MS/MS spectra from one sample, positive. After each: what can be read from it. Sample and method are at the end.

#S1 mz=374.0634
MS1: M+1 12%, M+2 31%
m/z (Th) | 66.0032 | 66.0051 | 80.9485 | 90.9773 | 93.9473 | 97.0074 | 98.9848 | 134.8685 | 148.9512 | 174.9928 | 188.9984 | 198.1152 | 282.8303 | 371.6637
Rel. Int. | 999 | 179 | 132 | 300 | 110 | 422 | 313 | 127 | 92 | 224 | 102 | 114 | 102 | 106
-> Likely inorganic or metal-containing ion. This scan alone may not settle the call. Elutes at 202 s. Collision energy 27.5.

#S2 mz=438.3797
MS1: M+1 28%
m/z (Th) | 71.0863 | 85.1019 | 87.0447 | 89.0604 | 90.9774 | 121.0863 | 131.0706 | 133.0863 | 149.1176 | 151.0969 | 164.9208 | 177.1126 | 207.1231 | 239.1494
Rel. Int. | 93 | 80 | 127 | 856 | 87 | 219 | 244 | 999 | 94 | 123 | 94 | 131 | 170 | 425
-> C23H52NO6+; most likely C23H48O6 as [M+NH4]+. No structure assigned. Likely class: Organooxygen compounds. This scan alone may not settle the call. Elutes at 203 s. Collision energy 27.5.
Fragment ions: m/z 239.1494 C10H23O6+ | m/z 207.1231 C9H19O5+ | m/z 151.0969 C6H15O4+ | m/z 149.1176 C7H17O3+ | m/z 131.0706 C6H11O3+ | m/z 121.0863 C5H13O3+ | m/z 87.0447 C4H7O2+ | m/z 85.1019 C6H13+ | m/z 71.0863 C5H11+
Possible structures for C23H48O6 [M+NH4]+ (probability): 28% 2-[2-[2-[2-(2-tridecoxyethoxy)ethoxy]ethoxy]ethoxy]ethanol, CCCCCCCCCCCCCOCCOCCOCCOCCOCCO | 7% CCCCCCCCCCCC(C)OCCOCCOCCOCCOCCO (in silico) | 65% none of these

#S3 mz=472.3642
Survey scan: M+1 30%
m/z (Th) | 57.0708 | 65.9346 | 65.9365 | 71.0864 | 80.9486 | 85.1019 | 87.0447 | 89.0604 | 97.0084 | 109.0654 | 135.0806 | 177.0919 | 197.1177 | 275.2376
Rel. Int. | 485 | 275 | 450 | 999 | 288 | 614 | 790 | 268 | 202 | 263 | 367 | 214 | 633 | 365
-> Best ion formula, uncertain: C26H50NO6+. This spectrum alone may not be enough to confirm it. Elutes at 204 s. Collision energy 27.5.
Fragment ions: m/z 197.1177 C11H17O3+ | m/z 177.0919 C11H13O2+ | m/z 135.0806 C9H11O+ | m/z 109.0654 C7H9O+ | m/z 87.0447 C4H7O2+ | m/z 85.1019 C6H13+ | m/z 71.0864 C5H11+ | m/z 57.0708 C4H9+

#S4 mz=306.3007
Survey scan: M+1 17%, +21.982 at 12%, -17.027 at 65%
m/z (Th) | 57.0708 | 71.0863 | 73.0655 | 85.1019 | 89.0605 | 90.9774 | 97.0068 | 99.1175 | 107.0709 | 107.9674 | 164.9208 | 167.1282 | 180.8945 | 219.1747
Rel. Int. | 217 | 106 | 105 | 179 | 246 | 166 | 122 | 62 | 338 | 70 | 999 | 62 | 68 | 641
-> C17H40NO3+; most likely C17H36O3 as [M+NH4]+. No structure assigned. Much of the strong signal is not assigned to this ion. Elutes at 204 s. Collision energy 27.5.

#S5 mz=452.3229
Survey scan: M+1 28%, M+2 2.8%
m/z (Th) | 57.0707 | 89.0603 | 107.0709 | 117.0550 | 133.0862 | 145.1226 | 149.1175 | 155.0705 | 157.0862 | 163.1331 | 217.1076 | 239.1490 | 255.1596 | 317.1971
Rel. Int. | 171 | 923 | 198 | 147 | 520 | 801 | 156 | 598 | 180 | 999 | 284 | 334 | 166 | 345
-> [M+NH4]+ of C22H42O8, probably Bis[2-(2-butoxyethoxy)ethyl] hexandioate, CCCCOCCOCCOC(=O)CCCCC(=O)OCCOCCOCCCC. Elutes at 206 s. Collision energy 27.5.
Fragment ions: m/z 239.1490 C10H23O6+ | m/z 217.1076 C10H17O5+ | m/z 163.1331 C8H19O3+ (*OCCOCCOCCCC) | m/z 157.0862 C8H13O3+ | m/z 155.0705 C8H11O3+ | m/z 149.1175 C7H17O3+ | m/z 145.1226 C8H17O2+ (*CCOCCOCCCC) | m/z 133.0862 C6H13O3+ | m/z 117.0550 C5H9O3+ | m/z 107.0709 C4H11O3+ | m/z 89.0603 C4H9O2+ | m/z 57.0707 C4H9+ (*CCCC)
Possible structures for C22H42O8 [M+NH4]+ (probability): 72% Bis[2-(2-butoxyethoxy)ethyl] hexandioate, CCCCOCCOCCOC(=O)CCCCC(=O)OCCOCCOCCCC | 28% none of these

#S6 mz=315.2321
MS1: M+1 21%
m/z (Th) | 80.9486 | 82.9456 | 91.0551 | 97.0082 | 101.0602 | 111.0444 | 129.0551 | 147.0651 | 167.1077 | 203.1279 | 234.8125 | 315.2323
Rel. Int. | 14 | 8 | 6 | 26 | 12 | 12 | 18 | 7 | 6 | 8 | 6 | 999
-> Composition C21H31O2+; not identified further. This scan alone may not settle the call. Elutes at 206 s. Collision energy 27.5.

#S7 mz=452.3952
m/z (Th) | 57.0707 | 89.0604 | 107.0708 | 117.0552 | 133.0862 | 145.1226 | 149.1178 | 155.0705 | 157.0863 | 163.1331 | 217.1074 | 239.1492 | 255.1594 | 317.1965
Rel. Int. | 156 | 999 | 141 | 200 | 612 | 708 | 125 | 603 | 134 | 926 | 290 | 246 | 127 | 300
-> C24H54NO6+; most likely C24H50O6 as [M+NH4]+. No structure assigned. The spectrum may be mixed. Elutes at 206 s. Collision energy 27.5.
Fragment ions: m/z 239.1492 C10H23O6+ | m/z 163.1331 C8H19O3+ | m/z 157.0863 C8H13O3+ | m/z 155.0705 C8H11O3+ | m/z 149.1178 C7H17O3+ | m/z 145.1226 C8H17O2+ | m/z 117.0552 C5H9O3+ | m/z 107.0708 C4H11O3+ | m/z 57.0707 C4H9+
Possible structures for C24H50O6 [M+NH4]+ (probability): 19% CCCCCCCCCCCCCCOCCOCCOCCOCCOCCO | 9% CCCCCCCCCCOCCOCCOCCOCCOCCOCCCC | 72% none of these

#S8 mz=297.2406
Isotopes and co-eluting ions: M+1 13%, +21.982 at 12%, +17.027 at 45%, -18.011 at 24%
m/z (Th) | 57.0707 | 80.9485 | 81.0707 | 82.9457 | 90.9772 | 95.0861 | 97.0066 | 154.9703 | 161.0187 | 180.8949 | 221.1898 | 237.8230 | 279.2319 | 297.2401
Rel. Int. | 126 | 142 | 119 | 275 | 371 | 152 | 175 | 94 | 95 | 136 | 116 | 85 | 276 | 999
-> Composition C16H34NaO3+; not identified further. Another ion of the same compound would help confirm this. Elutes at 207 s. Collision energy 27.5.

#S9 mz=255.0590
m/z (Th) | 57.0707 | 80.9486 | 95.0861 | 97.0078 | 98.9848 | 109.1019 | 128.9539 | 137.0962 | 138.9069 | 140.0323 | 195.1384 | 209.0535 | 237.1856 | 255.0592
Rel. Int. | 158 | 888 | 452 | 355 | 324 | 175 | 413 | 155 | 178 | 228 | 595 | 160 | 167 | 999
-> Unknown. The spectrum may be mixed. Elutes at 208 s. Collision energy 27.5.

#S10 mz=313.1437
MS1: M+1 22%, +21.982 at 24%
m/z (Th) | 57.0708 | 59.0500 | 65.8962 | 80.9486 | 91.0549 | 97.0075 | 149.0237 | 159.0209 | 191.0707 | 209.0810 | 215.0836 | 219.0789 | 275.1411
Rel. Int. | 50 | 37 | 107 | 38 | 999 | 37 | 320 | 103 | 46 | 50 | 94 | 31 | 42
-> Likely Benzyl butyl phthalate, CCCCOC(=O)c1ccccc1C(=O)OCc1ccccc1 or a close isomer (C19H20O4, [M+H]+). Likely class: Benzene and substituted derivatives. Elutes at 209 s. Collision energy 27.5.
Fragment ions: m/z 209.0810 C11H13O4+ | m/z 191.0707 C11H11O3+ | m/z 149.0237 C8H5O3+ | m/z 91.0549 C7H7+ | m/z 57.0708 C4H9+
Possible structures for C19H20O4 [M+H]+ (probability): 83% Benzyl butyl phthalate, CCCCOC(=O)c1ccccc1C(=O)OCc1ccccc1 | 17% none of these

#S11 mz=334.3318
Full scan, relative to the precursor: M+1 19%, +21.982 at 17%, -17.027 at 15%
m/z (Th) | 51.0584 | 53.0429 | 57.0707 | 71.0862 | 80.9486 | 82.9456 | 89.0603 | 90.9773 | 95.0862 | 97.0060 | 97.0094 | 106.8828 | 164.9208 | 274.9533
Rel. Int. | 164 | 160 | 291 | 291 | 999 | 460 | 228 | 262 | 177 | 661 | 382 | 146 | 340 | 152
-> Low-mass fragments fit 95.0862 C7H11+, 89.0603 C4H9O2+, 71.0862 C5H11+. Often a marker: 89.0603 (polyethylene glycol unit); isomers are possible. Elutes at 209 s. Collision energy 27.5.

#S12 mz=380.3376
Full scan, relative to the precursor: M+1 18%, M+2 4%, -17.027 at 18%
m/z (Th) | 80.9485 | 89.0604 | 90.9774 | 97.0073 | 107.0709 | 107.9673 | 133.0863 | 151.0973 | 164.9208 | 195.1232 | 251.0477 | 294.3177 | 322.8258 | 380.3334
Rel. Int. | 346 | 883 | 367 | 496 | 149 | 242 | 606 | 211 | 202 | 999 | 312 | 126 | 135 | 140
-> [M+NH4]+ of C20H42O5; a weak lead is 3,6,9,12-Tetraoxatetracosan-1-ol, CCCCCCCCCCCCOCCOCCOCCOCCO or something close to it. Likely class: Organooxygen compounds. Elutes at 210 s. Collision energy 27.5.
Fragment ions: m/z 195.1232 C8H19O5+ | m/z 151.0973 C6H15O4+ | m/z 107.0709 C4H11O3+
Possible structures for C20H42O5 [M+NH4]+ (probability): 58% 3,6,9,12-Tetraoxatetracosan-1-ol, CCCCCCCCCCCCOCCOCCOCCOCCO | 15% 2-[2-[2-(2-dodecan-2-yloxyethoxy)ethoxy]ethoxy]ethanol, CCCCCCCCCCC(C)OCCOCCOCCOCCO | 27% none of these

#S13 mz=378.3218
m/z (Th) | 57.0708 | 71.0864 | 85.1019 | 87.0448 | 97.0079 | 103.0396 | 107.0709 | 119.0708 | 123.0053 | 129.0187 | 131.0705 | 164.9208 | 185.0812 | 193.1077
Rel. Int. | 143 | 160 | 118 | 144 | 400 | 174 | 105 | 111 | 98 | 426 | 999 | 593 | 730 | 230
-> Best ion formula, uncertain: C20H44NO5+. This spectrum alone may not be enough to confirm it. The spectrum may be mixed. Elutes at 210 s. Collision energy 27.5.
Fragment ions: m/z 193.1077 C8H17O5+ | m/z 131.0705 C6H11O3+ | m/z 119.0708 C5H11O3+ | m/z 107.0709 C4H11O3+ | m/z 103.0396 C4H7O3+ | m/z 87.0448 C4H7O2+ | m/z 85.1019 C6H13+ | m/z 71.0864 C5H11+ | m/z 57.0708 C4H9+
Possible structures for C20H40O5 [M+NH4]+ (probability): 50% 2-[2-(2-octoxyethoxy)ethoxy]ethyl hexanoate, CCCCCCCCOCCOCCOCCOC(=O)CCCCC | 50% none of these

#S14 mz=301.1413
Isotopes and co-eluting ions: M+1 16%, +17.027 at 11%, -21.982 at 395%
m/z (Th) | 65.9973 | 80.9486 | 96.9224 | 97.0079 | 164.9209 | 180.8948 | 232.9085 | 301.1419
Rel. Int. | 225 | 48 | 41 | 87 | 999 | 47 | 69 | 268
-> Composition C16H22NaO4+; not identified further. Another ion of the same compound would help confirm this. Much of the strong signal is not assigned to this ion. Elutes at 212 s. Collision energy 27.5.

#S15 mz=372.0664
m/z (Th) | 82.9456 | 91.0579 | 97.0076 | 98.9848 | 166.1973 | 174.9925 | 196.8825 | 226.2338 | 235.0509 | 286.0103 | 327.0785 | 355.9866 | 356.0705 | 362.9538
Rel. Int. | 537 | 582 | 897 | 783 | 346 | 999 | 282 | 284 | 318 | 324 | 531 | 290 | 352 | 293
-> Likely inorganic or metal-containing ion. This scan alone may not settle the call. The spectrum may be mixed. Elutes at 212 s. Collision energy 27.5.

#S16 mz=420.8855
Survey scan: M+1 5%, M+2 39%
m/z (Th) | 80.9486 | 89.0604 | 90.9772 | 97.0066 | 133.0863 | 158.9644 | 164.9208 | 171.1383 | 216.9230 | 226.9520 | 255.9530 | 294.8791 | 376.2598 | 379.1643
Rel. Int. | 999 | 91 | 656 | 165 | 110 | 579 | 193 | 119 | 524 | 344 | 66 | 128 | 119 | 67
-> Likely inorganic or metal-containing ion. Elutes at 213 s. Collision energy 27.5.

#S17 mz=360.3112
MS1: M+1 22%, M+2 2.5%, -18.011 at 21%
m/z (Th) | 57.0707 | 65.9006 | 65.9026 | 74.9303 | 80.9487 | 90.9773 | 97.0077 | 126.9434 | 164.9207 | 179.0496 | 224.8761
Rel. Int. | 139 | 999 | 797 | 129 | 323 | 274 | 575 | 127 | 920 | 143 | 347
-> Best ion formula, uncertain: C20H42NO4+. Another ion of the same compound would help confirm this. Much of the strong signal is not assigned to this ion. Elutes at 214 s. Collision energy 27.5.

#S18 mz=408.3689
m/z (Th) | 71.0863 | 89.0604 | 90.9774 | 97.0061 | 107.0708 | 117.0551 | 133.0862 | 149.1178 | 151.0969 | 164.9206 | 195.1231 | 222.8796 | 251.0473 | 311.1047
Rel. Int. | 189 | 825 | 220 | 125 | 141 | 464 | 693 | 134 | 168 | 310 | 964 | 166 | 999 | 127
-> Best ion formula, uncertain: C22H50NO5+. The spectrum may be mixed. Elutes at 215 s. Collision energy 27.5.
Fragment ions: m/z 195.1231 C8H19O5+ | m/z 151.0969 C6H15O4+ | m/z 149.1178 C7H17O3+ | m/z 117.0551 C5H9O3+ | m/z 107.0708 C4H11O3+ | m/z 71.0863 C5H11+
Possible structures for C22H46O5 [M+NH4]+ (probability): 39% 2-[2-[2-(2-tetradecoxyethoxy)ethoxy]ethoxy]ethanol, CCCCCCCCCCCCCCOCCOCCOCCOCCO | 3% CCCCCCCCCCCCC(C)OCCOCCOCCOCCO (in silico) | 58% none of these

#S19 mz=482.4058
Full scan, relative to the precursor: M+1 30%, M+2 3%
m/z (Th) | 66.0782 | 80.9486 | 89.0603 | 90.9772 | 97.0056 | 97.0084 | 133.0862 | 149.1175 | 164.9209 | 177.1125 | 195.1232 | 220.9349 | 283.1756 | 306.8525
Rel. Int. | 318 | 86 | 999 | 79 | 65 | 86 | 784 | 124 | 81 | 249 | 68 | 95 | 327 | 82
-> C25H56NO7+; most likely C25H52O7 as [M+NH4]+. No structure assigned. Likely class: Organooxygen compounds. Elutes at 217 s. Collision energy 27.5.
Fragment ions: m/z 283.1756 C12H27O7+ | m/z 195.1232 C8H19O5+ | m/z 149.1175 C7H17O3+
Possible structures for C25H52O7 [M+NH4]+ (probability): 27% CCCCCCCCCCCCCOCCOCCOCCOCCOCCOCCO | 8% CCCCCCCCCCCC(C)OCCOCCOCCOCCOCCOCCO (in silico) | 65% none of these

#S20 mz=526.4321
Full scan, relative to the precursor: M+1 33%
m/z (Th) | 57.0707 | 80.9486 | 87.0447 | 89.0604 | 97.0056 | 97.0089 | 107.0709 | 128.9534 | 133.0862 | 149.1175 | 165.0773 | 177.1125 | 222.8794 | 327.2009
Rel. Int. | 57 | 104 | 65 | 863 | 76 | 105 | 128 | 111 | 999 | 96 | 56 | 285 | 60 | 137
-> C27H60NO8+; most likely C27H56O8 as [M+NH4]+. No structure assigned. Likely class: Organooxygen compounds. Elutes at 217 s. Collision energy 27.5.
Fragment ions: m/z 165.0773 C6H13O5+ | m/z 149.1175 C7H17O3+ | m/z 107.0709 C4H11O3+ | m/z 87.0447 C4H7O2+ | m/z 57.0707 C4H9+
Possible structures for C27H56O8 [M+NH4]+ (probability): 27% CCCCCCCCCCCCCOCCOCCOCCOCCOCCOCCOCCO | 7% CC(C)CCCCCCCCCCOCCOCCOCCOCCOCCOCCOCCO | 4% CCCCCCCCCCCC(C)OCCOCCOCCOCCOCCOCCOCCO (in silico) | 62% none of these

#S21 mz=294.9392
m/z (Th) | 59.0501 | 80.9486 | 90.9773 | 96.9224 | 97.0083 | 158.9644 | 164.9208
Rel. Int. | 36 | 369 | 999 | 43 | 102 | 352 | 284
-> Likely inorganic or metal-containing ion. The spectrum may be mixed. Elutes at 218 s. Collision energy 27.5.

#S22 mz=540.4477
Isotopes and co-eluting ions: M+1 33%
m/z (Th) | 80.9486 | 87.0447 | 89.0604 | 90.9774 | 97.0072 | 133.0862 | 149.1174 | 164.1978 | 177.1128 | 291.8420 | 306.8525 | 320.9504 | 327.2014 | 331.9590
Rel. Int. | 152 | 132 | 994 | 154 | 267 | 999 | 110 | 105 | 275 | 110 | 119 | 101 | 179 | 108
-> [M+NH4]+ of C28H58O8; a weak lead is CCCCCCCCCCCCCCOCCOCCOCCOCCOCCOCCOCCO or something close to it. Likely class: Organooxygen compounds. This scan alone may not settle the call. Elutes at 218 s. Collision energy 27.5.
Fragment ions: m/z 149.1174 C7H17O3+ | m/z 87.0447 C4H7O2+
Possible structures for C28H58O8 [M+NH4]+ (probability): 53% CCCCCCCCCCCCCCOCCOCCOCCOCCOCCOCCOCCO | 47% none of these

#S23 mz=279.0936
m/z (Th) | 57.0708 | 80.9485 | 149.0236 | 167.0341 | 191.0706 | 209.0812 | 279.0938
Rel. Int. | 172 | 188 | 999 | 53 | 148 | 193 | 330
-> Best ion formula, uncertain: C18H16OP+. This spectrum alone may not be enough to confirm it. Much of the strong signal is not assigned to this ion. The spectrum may be mixed. Elutes at 218 s. Collision energy 27.5.

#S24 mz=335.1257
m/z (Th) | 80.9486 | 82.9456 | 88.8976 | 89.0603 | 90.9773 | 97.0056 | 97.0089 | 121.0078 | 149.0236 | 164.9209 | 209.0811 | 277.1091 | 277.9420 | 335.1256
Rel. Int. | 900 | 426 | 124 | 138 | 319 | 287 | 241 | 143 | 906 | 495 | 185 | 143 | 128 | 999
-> Composition C19H20NaO4+; not identified further. Another ion of the same compound would help confirm this. Much of the strong signal is not assigned to this ion. The spectrum may be mixed. Elutes at 219 s. Collision energy 27.5.

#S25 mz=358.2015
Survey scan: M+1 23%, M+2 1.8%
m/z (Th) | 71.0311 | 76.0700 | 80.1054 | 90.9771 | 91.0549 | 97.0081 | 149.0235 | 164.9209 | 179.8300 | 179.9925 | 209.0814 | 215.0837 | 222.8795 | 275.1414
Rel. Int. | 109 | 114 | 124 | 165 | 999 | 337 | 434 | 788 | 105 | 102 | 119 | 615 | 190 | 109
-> Best ion formula, uncertain: C21H28NO4+. This spectrum alone may not be enough to confirm it. Much of the strong signal is not assigned to this ion. Elutes at 219 s. Collision energy 27.5.

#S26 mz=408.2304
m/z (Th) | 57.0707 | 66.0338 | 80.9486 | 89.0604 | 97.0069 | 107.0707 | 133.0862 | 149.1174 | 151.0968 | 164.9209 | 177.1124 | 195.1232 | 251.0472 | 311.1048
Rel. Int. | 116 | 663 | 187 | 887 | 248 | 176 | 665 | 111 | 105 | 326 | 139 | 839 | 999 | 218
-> Low-mass fragments fit 149.1174 C7H17O3+, 133.0862 C6H13O3+, 107.0707 C4H11O3+, 89.0604 C4H9O2+, 66.0338 C4H4N+. Often a marker: 133.0862 (polyethylene glycol unit), 89.0604 (polyethylene glycol unit); isomers are possible. The spectrum may be mixed. Elutes at 219 s. Collision energy 27.5.

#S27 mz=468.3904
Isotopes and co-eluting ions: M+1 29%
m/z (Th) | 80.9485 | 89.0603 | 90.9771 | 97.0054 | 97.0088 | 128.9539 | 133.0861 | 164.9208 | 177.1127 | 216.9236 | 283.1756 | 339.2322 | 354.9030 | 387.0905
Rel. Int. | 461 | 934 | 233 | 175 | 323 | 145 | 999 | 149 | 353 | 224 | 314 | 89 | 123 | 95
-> C24H54NO7+; most likely C24H50O7 as [M+NH4]+. No structure assigned. Likely class: Organooxygen compounds. Elutes at 220 s. Collision energy 27.5.
Fragment ions: m/z 283.1756 C12H27O7+
Possible structures for C24H50O7 [M+NH4]+ (probability): 19% Hexaethylene glycol monododecyl ether, CCCCCCCCCCCCOCCOCCOCCOCCOCCOCCO | 81% none of these

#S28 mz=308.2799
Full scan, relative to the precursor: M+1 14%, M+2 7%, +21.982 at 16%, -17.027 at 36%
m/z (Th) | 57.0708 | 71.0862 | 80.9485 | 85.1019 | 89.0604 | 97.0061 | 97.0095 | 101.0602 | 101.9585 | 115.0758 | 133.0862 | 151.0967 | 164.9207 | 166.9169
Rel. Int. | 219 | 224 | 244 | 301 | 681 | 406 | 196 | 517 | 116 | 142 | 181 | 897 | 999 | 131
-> C16H38NO4+; most likely C16H34O4 as [M+NH4]+. No structure assigned. Likely class: Organooxygen compounds. Elutes at 221 s. Collision energy 27.5.
Fragment ions: m/z 151.0967 C6H15O4+ | m/z 115.0758 C6H11O2+ | m/z 101.0602 C5H9O2+ | m/z 85.1019 C6H13+ | m/z 71.0862 C5H11+ | m/z 57.0708 C4H9+
Possible structures for C16H34O4 [M+NH4]+ (probability): 21% 2-[2-(2-decoxyethoxy)ethoxy]ethanol, CCCCCCCCCCOCCOCCOCCO | 16% 2-[2-(2-decan-2-yloxyethoxy)ethoxy]ethanol, CCCCCCCCC(C)OCCOCCOCCO | 3% 2-[2-[2-(3-methylnonoxy)ethoxy]ethoxy]ethanol, CCCCCCC(C)CCOCCOCCOCCO | 3% 2-[2-(2-decan-3-yloxyethoxy)ethoxy]ethanol, CCCCCCCC(CC)OCCOCCOCCO | 57% none of these

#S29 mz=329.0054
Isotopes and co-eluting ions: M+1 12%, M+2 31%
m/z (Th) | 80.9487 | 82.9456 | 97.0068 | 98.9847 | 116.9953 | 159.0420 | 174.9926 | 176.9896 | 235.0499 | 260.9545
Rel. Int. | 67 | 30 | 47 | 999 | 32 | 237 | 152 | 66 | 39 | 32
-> Best ion formula, uncertain: C9H19Cl3O4P+. What was isolated is the M+2 isotope of that ion. Elutes at 222 s. Collision energy 27.5.

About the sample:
Sample origin: Homo sapiens
Acquired on: Thermo Q Exactive Orbitrap
Sample: extract: hexane phase; material: Adipocyte spheroids; method: hexane phase; reversed phase C18; positive mode; time: day 19; treatment: adipogenic differentiation cocktail; strain: TERT-hWA
Study: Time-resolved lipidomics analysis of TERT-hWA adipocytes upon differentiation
